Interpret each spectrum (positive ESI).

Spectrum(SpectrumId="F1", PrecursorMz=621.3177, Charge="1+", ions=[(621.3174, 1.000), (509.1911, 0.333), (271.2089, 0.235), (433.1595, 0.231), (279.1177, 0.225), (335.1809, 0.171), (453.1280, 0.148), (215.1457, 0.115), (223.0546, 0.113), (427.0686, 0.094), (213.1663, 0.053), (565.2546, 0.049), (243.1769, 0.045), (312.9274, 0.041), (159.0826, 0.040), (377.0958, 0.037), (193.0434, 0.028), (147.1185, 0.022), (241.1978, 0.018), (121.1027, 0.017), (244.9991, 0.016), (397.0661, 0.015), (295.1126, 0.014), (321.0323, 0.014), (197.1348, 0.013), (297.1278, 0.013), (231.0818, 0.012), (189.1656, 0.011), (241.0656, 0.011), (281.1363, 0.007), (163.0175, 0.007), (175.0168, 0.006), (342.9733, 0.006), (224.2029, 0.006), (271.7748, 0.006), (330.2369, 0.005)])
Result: Small ions: 147.1185 C11H15+, 121.1027 C9H13+. Elutes at 80.7 min.

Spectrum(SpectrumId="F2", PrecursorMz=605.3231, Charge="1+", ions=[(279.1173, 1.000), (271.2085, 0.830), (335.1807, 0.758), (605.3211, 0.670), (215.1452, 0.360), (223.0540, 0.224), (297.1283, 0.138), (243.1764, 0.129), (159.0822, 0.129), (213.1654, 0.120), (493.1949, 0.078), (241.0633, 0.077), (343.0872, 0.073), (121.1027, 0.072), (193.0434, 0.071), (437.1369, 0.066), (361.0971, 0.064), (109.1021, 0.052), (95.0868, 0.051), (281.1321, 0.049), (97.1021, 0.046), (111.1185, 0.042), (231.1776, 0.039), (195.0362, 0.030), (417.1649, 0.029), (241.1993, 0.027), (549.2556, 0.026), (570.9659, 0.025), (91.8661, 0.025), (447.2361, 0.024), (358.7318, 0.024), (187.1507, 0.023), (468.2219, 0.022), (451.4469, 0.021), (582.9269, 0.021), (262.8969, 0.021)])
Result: Small ions: 121.1027 C9H13+, 109.1021 C8H13+, 95.0868 C7H11+. Elutes at 79.9 min.

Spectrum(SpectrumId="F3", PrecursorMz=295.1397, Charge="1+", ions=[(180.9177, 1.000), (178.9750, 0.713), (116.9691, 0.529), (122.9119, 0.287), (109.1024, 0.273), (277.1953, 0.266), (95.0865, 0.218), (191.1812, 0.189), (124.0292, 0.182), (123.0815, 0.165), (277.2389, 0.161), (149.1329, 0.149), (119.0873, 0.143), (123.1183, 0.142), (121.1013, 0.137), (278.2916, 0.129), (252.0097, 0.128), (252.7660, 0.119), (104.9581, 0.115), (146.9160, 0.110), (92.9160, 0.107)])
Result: Small ions: 123.1183 C9H15+, 95.0865 C7H11+. Elutes at 79.0 min.

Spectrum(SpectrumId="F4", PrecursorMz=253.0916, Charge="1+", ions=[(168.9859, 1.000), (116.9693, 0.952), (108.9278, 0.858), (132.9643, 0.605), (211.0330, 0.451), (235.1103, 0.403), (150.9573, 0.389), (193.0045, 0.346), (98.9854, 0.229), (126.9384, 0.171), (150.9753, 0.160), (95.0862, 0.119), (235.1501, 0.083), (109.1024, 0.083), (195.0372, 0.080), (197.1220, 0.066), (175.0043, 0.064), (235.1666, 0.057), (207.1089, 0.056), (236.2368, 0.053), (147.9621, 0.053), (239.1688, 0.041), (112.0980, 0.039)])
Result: Small ions: 109.1024 C8H13+, 95.0862 C7H11+. Elutes at 81.8 min.

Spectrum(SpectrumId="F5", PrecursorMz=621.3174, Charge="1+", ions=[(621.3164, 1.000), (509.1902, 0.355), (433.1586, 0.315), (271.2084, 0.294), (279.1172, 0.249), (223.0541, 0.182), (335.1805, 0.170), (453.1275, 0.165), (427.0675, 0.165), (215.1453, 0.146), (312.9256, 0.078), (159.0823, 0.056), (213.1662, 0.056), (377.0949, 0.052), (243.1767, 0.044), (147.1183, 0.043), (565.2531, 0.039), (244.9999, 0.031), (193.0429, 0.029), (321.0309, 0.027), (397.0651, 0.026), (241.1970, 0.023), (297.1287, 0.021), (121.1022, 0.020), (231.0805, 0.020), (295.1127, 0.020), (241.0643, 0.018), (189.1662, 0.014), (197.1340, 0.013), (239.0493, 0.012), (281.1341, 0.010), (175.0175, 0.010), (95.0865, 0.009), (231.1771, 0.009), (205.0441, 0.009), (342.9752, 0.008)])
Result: Small ions: 147.1183 C11H15+, 121.1022 C9H13+. Elutes at 77.4 min.

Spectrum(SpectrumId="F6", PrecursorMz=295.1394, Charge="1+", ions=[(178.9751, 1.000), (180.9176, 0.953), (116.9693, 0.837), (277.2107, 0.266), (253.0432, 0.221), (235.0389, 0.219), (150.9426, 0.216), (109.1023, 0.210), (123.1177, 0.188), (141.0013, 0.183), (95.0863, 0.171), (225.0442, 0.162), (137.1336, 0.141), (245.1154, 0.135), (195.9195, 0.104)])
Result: Small ions: 95.0863 C7H11+. Elutes at 83.4 min.

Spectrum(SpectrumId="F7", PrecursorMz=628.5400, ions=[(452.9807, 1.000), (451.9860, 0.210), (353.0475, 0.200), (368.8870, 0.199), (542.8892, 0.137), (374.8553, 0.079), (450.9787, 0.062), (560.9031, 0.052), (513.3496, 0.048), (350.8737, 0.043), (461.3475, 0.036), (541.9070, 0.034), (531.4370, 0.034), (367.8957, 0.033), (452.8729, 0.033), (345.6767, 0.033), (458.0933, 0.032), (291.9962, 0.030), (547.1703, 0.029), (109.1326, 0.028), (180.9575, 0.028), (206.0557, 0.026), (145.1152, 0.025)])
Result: Likely inorganic or metal-containing ion. Elutes at 83.8 min.

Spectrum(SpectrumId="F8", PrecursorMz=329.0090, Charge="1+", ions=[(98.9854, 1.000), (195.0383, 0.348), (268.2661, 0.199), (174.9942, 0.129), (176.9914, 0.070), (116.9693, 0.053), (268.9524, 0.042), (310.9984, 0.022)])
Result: Ranked ion formulas (unconfirmed): C5H15KN4O6PS+ (68% of fragment height). Elutes at 81.2 min.

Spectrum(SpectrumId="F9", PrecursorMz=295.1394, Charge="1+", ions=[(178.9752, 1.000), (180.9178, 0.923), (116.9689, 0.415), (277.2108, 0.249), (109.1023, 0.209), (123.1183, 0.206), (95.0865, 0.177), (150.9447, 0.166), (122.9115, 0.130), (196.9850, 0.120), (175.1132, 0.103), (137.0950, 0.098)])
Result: Small ions: 123.1183 C9H15+, 95.0865 C7H11+. Elutes at 81.2 min.

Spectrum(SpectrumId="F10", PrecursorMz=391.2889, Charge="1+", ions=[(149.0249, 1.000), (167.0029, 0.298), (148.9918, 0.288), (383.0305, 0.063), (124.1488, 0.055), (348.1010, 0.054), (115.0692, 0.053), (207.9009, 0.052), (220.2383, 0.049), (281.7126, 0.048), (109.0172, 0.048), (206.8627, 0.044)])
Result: Ranked ion formulas (unconfirmed): C21H43O4S+ (37% of fragment height). Elutes at 79.4 min.

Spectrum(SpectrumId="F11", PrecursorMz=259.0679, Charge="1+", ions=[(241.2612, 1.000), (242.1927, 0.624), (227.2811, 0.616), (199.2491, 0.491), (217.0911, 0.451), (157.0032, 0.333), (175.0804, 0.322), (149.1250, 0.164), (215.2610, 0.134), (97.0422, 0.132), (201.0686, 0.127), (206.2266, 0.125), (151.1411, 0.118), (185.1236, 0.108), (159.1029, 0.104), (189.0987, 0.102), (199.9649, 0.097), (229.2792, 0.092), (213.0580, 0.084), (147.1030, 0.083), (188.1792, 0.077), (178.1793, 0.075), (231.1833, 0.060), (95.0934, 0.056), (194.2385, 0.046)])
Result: No confident match or formula. Elutes at 83.7 min.

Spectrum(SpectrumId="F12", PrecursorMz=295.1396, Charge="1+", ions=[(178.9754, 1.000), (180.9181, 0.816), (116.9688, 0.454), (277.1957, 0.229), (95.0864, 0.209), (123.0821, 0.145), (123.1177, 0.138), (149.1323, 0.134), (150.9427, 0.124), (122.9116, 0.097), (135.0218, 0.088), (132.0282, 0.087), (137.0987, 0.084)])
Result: Small ions: 123.0821 C8H11O+, 95.0864 C7H11+. Elutes at 80.0 min.

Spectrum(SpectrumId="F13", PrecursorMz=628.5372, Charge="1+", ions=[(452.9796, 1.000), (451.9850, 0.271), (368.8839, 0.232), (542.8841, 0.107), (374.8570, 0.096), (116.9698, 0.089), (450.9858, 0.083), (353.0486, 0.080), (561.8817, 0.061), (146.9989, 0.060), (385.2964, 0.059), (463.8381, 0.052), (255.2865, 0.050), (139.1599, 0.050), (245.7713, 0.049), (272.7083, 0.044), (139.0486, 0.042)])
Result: Likely inorganic or metal-containing ion. Elutes at 82.7 min.

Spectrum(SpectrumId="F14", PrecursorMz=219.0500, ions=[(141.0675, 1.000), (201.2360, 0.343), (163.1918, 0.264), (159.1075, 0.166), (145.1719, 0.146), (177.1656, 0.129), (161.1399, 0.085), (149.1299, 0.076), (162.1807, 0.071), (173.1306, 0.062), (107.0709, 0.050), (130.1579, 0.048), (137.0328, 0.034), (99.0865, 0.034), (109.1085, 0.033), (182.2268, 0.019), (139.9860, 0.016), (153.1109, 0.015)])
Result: Unknown. Elutes at 78.6 min.

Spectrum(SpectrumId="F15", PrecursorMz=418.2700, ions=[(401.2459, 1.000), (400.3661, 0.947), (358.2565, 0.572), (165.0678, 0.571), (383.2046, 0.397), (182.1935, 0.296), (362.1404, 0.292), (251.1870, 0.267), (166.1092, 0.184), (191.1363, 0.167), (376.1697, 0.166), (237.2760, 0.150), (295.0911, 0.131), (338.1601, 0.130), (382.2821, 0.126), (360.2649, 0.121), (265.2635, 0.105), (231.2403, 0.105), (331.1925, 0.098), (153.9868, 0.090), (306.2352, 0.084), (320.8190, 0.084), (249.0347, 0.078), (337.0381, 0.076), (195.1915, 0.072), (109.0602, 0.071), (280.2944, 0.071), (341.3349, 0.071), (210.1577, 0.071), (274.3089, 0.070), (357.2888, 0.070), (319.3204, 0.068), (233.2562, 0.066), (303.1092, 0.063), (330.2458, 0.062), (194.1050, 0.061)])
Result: Neutral losses: NH3 to 401.2459. Small ions: 166.1092 C6H16NO4+. Elutes at 83.6 min.

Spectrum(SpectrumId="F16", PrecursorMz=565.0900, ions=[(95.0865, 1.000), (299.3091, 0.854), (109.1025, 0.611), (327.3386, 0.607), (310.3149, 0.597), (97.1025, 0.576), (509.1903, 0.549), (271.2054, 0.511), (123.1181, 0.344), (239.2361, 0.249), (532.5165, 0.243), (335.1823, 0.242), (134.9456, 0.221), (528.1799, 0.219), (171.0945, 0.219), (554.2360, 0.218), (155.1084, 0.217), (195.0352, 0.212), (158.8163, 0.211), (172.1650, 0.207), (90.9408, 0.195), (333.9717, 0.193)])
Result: Small ions: 155.1084 C9H15O2+, 123.1181 C9H15+, 109.1025 C8H13+, 97.1025 C7H13+, 95.0865 C7H11+. Elutes at 80.0 min.

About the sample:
Source: Mus musculus
Mass spectrometer: LTQ Orbitrap Velos
Preparation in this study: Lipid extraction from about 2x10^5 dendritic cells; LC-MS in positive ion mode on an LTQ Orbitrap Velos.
Sample metadata: treatment: West Nile virus wild type (WNV-NY); material: dendritic cells; method: lipidomics, positive mode, LTQ Orbitrap Velos; time: 8 h
Project: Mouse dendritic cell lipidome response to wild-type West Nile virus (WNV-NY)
